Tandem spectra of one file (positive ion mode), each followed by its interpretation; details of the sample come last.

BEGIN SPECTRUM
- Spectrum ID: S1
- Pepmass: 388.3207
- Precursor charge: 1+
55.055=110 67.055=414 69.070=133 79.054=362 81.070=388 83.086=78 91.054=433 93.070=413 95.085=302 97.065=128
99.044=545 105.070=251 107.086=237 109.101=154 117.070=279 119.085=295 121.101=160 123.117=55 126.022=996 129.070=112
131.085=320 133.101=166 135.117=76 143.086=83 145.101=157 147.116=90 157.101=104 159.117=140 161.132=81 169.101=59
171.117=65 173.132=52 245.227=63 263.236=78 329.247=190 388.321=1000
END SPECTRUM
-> The ion is C25H42NO2+. Elutes at 6.5 min.
Peaks:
  m/z 388.321 precursor
  m/z 329.247 C22H33O2+ loss of C3H9N
  m/z 263.236 C18H31O+
  m/z 245.227 C18H29+
  m/z 173.132 C13H17+
  m/z 171.117 C13H15+
  m/z 169.101 C13H13+
  m/z 161.132 C12H17+
  m/z 159.117 C12H15+
  m/z 157.101 C12H13+
  m/z 147.116 C11H15+
  m/z 143.086 C11H11+
  m/z 135.117 C10H15+
  m/z 133.101 C10H13+
  m/z 131.085 C10H11+
  m/z 129.070 C10H9+
  m/z 123.117 C9H15+
  m/z 121.101 C9H13+
  m/z 119.085 C9H11+
  m/z 117.070 C9H9+
  m/z 109.101 C8H13+
  m/z 107.086 C8H11+
  m/z 105.070 C8H9+
  m/z 99.044 C5H7O2+
  m/z 97.065 C6H9O+
  m/z 95.085 C7H11+
  m/z 93.070 C7H9+
  m/z 91.054 C7H7+
  m/z 83.086 C6H11+
  m/z 81.070 C6H9+
  m/z 79.054 C6H7+
  m/z 69.070 C5H9+
  m/z 67.055 C5H7+
  m/z 55.055 C4H7+

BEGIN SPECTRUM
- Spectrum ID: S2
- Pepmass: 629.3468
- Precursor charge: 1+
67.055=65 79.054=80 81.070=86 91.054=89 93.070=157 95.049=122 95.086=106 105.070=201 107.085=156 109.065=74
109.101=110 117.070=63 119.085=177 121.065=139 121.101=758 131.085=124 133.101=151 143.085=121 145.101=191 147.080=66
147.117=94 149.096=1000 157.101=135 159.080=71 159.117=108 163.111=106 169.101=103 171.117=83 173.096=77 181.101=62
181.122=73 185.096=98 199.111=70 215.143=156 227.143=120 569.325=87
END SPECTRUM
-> Candidate ion formulas, none certain: C39H49O7+ (score 0.73, explains 100%). The first would be C39H48O7 as [M+H]+. Under C39H49O7+: fragment formulas: 569.325 C37H45O5+, 227.143 C16H19O+, 215.143 C15H19O+, 199.111 C14H15O+, 185.096 C13H13O+, 181.122 C11H17O2+, 181.101 C14H13+, 173.096 C12H13O+, 171.117 C13H15+, 169.101 C13H13+, 163.111 C11H15O+, 159.117 C12H15+, 159.080 C11H11O+, 157.101 C12H13+, 149.096 C10H13O+, 147.117 C11H15+, 147.080 C10H11O+, 143.085 C11H11+, 133.101 C10H13+, 131.085 C10H11+, 121.101 C9H13+, 121.065 C8H9O+, 119.085 C9H11+, 117.070 C9H9+, 109.101 C8H13+, 109.065 C7H9O+, 107.085 C8H11+, 105.070 C8H9+, 95.086 C7H11+, 95.049 C6H7O+, 93.070 C7H9+, 91.054 C7H7+, 81.070 C6H9+, 79.054 C6H7+, 67.055 C5H7+. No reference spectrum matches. Elutes at 6.6 min.

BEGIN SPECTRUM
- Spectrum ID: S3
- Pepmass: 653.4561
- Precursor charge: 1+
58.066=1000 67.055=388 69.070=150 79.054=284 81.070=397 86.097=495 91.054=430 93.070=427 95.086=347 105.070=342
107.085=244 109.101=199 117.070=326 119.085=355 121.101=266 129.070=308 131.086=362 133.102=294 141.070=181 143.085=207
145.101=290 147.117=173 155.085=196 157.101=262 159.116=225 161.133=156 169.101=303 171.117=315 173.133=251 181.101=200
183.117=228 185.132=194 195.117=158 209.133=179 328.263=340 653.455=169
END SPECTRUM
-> Fragments with one fitting formula: 173.133 C13H17+, 171.117 C13H15+, 169.101 C13H13+, 161.133 C12H17+, 159.116 C12H15+, 157.101 C12H13+, 155.085 C12H11+, 147.117 C11H15+, 143.085 C11H11+, 141.070 C11H9+, 133.102 C10H13+, 131.086 C10H11+, 129.070 C10H9+, 121.101 C9H13+, 119.085 C9H11+, 117.070 C9H9+, 109.101 C8H13+, 107.085 C8H11+, 105.070 C8H9+, 95.086 C7H11+, 93.070 C7H9+, 91.054 C7H7+, 86.097 C5H12N+, 81.070 C6H9+, 79.054 C6H7+, 69.070 C5H9+, 67.055 C5H7+. Commonly read as 91.054 (benzyl or tropylium), 86.097 (leucine or isoleucine immonium), though other structures fit. Formula: undetermined. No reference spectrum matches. Elutes at 6.5 min.

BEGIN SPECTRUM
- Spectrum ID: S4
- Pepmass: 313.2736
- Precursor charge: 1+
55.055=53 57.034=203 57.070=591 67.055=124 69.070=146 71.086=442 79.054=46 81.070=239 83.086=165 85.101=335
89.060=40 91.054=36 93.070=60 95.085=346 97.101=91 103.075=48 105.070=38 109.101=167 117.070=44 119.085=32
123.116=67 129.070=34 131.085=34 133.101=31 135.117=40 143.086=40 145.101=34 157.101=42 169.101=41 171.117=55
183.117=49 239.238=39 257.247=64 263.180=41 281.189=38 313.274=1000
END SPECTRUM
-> Likely the lipid MG 16:0 (C19H38O4, [M+H-H2O]+). Elutes at 6.6 min.
Peaks:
  m/z 313.274 precursor
  m/z 257.247 C16H33O2+ loss of C3H4O
  m/z 239.238 C16H31O+ loss of C3H6O2
  m/z 135.117 C10H15+
  m/z 133.101 C10H13+
  m/z 131.085 C10H11+
  m/z 123.116 C9H15+
  m/z 119.085 C9H11+
  m/z 117.070 C9H9+
  m/z 109.101 C8H13+
  m/z 105.070 C8H9+
  m/z 103.075 C5H11O2+
  m/z 97.101 C7H13+
  m/z 95.085 C7H11+
  m/z 93.070 C7H9+
  m/z 91.054 C7H7+
  m/z 85.101 C6H13+
  m/z 83.086 C6H11+
  m/z 81.070 C6H9+
  m/z 79.054 C6H7+
  m/z 71.086 C5H11+
  m/z 69.070 C5H9+
  m/z 67.055 C5H7+
  m/z 57.070 C4H9+
  m/z 57.034 C3H5O+
  m/z 55.055 C4H7+

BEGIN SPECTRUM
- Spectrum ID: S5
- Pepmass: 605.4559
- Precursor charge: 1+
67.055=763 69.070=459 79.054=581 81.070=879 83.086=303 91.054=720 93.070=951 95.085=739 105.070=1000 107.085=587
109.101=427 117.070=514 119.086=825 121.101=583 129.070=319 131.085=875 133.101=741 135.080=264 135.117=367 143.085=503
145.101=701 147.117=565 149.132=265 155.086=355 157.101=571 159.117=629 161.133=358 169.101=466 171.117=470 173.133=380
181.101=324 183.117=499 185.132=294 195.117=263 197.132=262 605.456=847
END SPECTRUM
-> Tentative composition C40H61O4+. Elutes at 6.5 min.
Peaks:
  m/z 605.456 precursor
  m/z 197.132 C15H17+
  m/z 195.117 C15H15+
  m/z 185.132 C14H17+
  m/z 183.117 C14H15+
  m/z 181.101 C14H13+
  m/z 173.133 C13H17+
  m/z 171.117 C13H15+
  m/z 169.101 C13H13+
  m/z 161.133 C12H17+
  m/z 159.117 C12H15+
  m/z 157.101 C12H13+
  m/z 155.086 C12H11+
  m/z 149.132 C11H17+
  m/z 147.117 C11H15+
  m/z 143.085 C11H11+
  m/z 135.117 C10H15+
  m/z 135.080 C9H11O+
  m/z 133.101 C10H13+
  m/z 131.085 C10H11+
  m/z 129.070 C10H9+
  m/z 121.101 C9H13+
  m/z 119.086 C9H11+
  m/z 117.070 C9H9+
  m/z 109.101 C8H13+
  m/z 107.085 C8H11+
  m/z 105.070 C8H9+
  m/z 95.085 C7H11+
  m/z 93.070 C7H9+
  m/z 91.054 C7H7+
  m/z 83.086 C6H11+
  m/z 81.070 C6H9+
  m/z 79.054 C6H7+
  m/z 69.070 C5H9+
  m/z 67.055 C5H7+

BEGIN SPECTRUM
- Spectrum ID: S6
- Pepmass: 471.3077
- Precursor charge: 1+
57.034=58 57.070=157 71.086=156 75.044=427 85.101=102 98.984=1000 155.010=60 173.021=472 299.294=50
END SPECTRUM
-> A weak lead: LPG O-16:0, C22H47O8P, [M+H]+. Elutes at 6.5 min.
Peaks:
  m/z 299.294 C19H39O2+
  m/z 173.021 C3H10O6P+
  m/z 155.010 C3H8O5P+
  m/z 98.984 H4O4P+
  m/z 85.101 C6H13+
  m/z 75.044 C3H7O2+
  m/z 71.086 C5H11+
  m/z 57.070 C4H9+
  m/z 57.034 C3H5O+

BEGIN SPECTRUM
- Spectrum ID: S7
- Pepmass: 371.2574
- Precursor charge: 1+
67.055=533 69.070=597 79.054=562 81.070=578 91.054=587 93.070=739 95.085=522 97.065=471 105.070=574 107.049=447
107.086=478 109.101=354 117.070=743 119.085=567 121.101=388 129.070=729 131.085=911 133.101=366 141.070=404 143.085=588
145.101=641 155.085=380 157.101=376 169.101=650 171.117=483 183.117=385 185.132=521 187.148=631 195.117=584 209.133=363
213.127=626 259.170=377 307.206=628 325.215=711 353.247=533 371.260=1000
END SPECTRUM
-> A weak lead: FA 22:6;O2 ethyl ester, C24H36O4, [M+H-H2O]+. Elutes at 6.4 min.
Peaks:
  m/z 371.260 precursor
  m/z 353.247 C24H33O2+ loss of H2O
  m/z 325.215 C22H29O2+ loss of C2H6O
  m/z 307.206 C22H27O+ loss of C2H8O2
  m/z 259.170 C17H23O2+
  m/z 213.127 C15H17O+
  m/z 209.133 C16H17+
  m/z 195.117 C15H15+
  m/z 187.148 C14H19+
  m/z 185.132 C14H17+
  m/z 183.117 C14H15+
  m/z 171.117 C13H15+
  m/z 169.101 C13H13+
  m/z 157.101 C12H13+
  m/z 155.085 C12H11+
  m/z 143.085 C11H11+
  m/z 141.070 C11H9+
  m/z 133.101 C10H13+
  m/z 131.085 C10H11+
  m/z 129.070 C10H9+
  m/z 121.101 C9H13+
  m/z 119.085 C9H11+
  m/z 117.070 C9H9+
  m/z 109.101 C8H13+
  m/z 107.086 C8H11+
  m/z 107.049 C7H7O+
  m/z 105.070 C8H9+
  m/z 97.065 C6H9O+
  m/z 95.085 C7H11+
  m/z 93.070 C7H9+
  m/z 91.054 C7H7+
  m/z 81.070 C6H9+
  m/z 79.054 C6H7+
  m/z 69.070 C5H9+
  m/z 67.055 C5H7+

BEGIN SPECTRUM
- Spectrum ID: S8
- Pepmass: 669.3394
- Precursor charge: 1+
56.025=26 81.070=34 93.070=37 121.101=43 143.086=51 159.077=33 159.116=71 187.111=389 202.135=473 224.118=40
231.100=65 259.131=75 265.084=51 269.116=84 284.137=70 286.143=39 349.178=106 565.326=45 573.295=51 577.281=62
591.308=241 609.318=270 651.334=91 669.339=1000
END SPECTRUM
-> Neutral losses: C2H4O2 to 609.318. Fragments with one fitting formula: 159.116 C12H15+, 143.086 C11H11+, 121.101 C9H13+, 93.070 C7H9+, 81.070 C6H9+. Formula: undetermined. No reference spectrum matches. Elutes at 6.6 min.

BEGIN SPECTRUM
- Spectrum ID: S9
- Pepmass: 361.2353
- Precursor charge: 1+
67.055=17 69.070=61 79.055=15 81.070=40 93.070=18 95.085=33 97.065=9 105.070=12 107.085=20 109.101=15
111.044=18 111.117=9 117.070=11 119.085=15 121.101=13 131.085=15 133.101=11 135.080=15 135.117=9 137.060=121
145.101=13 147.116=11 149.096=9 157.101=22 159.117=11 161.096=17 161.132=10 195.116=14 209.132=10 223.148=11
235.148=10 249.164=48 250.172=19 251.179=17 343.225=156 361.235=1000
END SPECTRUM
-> Tentative composition C20H34NaO4+. This scan alone may not settle the call. Elutes at 6.6 min.
Peaks:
  m/z 361.235 precursor
  m/z 343.225 C20H32NaO3+ loss of H2O
  m/z 251.179 C19H23+
  m/z 223.148 C17H19+
  m/z 195.116 C15H15+
  m/z 161.132 C12H17+
  m/z 161.096 C11H13O+
  m/z 159.117 C12H15+
  m/z 157.101 C12H13+
  m/z 149.096 C10H13O+
  m/z 147.116 C11H15+
  m/z 137.060 C8H9O2+
  m/z 135.117 C10H15+
  m/z 135.080 C9H11O+
  m/z 133.101 C10H13+
  m/z 131.085 C10H11+
  m/z 121.101 C9H13+
  m/z 119.085 C9H11+
  m/z 117.070 C9H9+
  m/z 111.117 C8H15+
  m/z 111.044 C6H7O2+
  m/z 109.101 C8H13+
  m/z 107.085 C8H11+
  m/z 105.070 C8H9+
  m/z 97.065 C6H9O+
  m/z 95.085 C7H11+
  m/z 93.070 C7H9+
  m/z 81.070 C6H9+
  m/z 79.055 C6H7+
  m/z 69.070 C5H9+
  m/z 67.055 C5H7+

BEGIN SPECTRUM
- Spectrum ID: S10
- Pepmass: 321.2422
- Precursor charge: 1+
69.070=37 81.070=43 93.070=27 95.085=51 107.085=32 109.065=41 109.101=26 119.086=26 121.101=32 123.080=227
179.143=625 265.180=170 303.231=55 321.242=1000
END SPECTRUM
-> A weak lead: FA 20:4;O, C20H32O3, [M+H]+. Elutes at 6.5 min.
Peaks:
  m/z 321.242 precursor
  m/z 303.231 C20H31O2+ loss of H2O
  m/z 265.180 C16H25O3+ loss of C4H8
  m/z 179.143 C12H19O+
  m/z 123.080 C8H11O+
  m/z 121.101 C9H13+
  m/z 119.086 C9H11+
  m/z 109.101 C8H13+
  m/z 109.065 C7H9O+
  m/z 107.085 C8H11+
  m/z 95.085 C7H11+
  m/z 93.070 C7H9+
  m/z 81.070 C6H9+
  m/z 69.070 C5H9+

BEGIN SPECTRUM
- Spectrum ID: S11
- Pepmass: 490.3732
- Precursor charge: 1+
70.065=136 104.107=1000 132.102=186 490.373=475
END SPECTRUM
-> Likely LDGCC 16:0, CCCCCCCCCCCCCCCC(=O)OCC(O)COC(OCC[N+](C)(C)C)C(=O)[O-] or a close isomer (C26H51NO7, [M+H]+). Elutes at 6.6 min.
Peaks:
  m/z 490.373 precursor
  m/z 132.102 C6H14NO2+
  m/z 104.107 C5H14NO+
  m/z 70.065 C4H8N+
Possible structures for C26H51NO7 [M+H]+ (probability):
  LDGCC 16:0, CCCCCCCCCCCCCCCC(=O)OCC(O)COC(OCC[N+](C)(C)C)C(=O)[O-] 82%
  not listed 18%

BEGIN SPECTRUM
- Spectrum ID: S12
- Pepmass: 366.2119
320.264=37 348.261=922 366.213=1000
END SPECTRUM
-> Tentative composition C22H30NaO3+. What was isolated is the M+1 isotope of that ion. Elutes at 6.5 min.

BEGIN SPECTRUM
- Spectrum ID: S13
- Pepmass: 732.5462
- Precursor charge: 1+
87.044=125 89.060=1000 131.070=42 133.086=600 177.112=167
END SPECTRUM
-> Tentatively CCCCCCCCCCCCOCCOCCOCCOCCOCCOCCOCCOCCOCCOCCOCCOCCO or a related isomer (C36H74O13, [M+NH4]+). Elutes at 6.6 min.
Peaks:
  m/z 177.112 C8H17O4+
  m/z 133.086 C6H13O3+
  m/z 131.070 C6H11O3+
  m/z 89.060 C4H9O2+
  m/z 87.044 C4H7O2+
Possible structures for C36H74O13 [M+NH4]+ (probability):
  CCCCCCCCCCCCOCCOCCOCCOCCOCCOCCOCCOCCOCCOCCOCCOCCO 53%
  not listed 47%

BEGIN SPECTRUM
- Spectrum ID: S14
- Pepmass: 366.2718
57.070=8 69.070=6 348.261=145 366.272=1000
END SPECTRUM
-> The ion is C22H37O4+. What was isolated is the M+1 isotope of that ion. Elutes at 6.5 min.

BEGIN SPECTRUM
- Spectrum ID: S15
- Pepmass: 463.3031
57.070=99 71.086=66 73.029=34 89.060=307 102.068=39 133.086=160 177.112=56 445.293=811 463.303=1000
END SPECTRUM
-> Tentative composition C25H44NaO6+. Another ion of the same compound would help confirm this. Elutes at 6.6 min.
Peaks:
  m/z 463.303 precursor
  m/z 445.293 C25H42NaO5+ loss of H2O
  m/z 73.029 C3H5O2+
  m/z 71.086 C5H11+
  m/z 57.070 C4H9+

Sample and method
Source given for the study: environmental samples
Mass spectrometer: Q Exactive
Method: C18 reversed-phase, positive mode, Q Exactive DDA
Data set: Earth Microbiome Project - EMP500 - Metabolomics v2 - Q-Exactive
